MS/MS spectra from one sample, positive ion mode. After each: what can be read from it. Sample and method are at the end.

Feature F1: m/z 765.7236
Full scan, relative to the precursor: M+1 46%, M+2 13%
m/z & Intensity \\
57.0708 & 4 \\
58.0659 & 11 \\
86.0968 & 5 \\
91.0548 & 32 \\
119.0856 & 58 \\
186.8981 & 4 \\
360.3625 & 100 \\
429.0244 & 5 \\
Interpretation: By mass alone: 119.0856 C9H11+, 91.0548 C7H7+, 58.0659 C3H8N+. Possible markers: 91.0548 (benzyl or tropylium). Observed at 74 s. CE 40.

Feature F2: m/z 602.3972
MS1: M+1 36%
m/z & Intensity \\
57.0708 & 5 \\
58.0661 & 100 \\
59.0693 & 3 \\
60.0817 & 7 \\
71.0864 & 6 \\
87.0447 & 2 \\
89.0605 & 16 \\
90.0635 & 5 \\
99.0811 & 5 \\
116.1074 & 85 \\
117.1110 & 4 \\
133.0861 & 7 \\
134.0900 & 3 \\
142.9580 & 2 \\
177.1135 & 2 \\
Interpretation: By mass alone: 99.0811 C6H11O+, 89.0605 C4H9O2+, 71.0864 C5H11+, 60.0817 C3H10N+, 58.0661 C3H8N+, 57.0708 C4H9+. Possible markers: 89.0605 (polyethylene glycol unit). Ranked ion formulas (unconfirmed): C37H52N3O4+ (score 0.11, explains 75%). Observed at 72 s. CE 40.

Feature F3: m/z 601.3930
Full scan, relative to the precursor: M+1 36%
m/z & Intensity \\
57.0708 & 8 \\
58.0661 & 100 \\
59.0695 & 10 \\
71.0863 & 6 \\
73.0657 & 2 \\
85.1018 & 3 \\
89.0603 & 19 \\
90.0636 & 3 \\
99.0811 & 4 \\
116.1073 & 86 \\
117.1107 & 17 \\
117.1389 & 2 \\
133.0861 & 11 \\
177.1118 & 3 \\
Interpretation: By mass alone: 89.0603 C4H9O2+, 71.0863 C5H11+, 58.0661 C3H8N+, 57.0708 C4H9+. Possible markers: 89.0603 (polyethylene glycol unit). Observed at 74 s. CE 40.

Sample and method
Source: Mus musculus
Mass spectrometer: Thermo Q Exactive Plus Orbitrap
Treatment: sham surgery (control)
Method: positive ion mode, reversed phase C18
Genotype: Fgf21 floxed control (wild type)
Material: heart
Time: 8 weeks post-surgery
Study: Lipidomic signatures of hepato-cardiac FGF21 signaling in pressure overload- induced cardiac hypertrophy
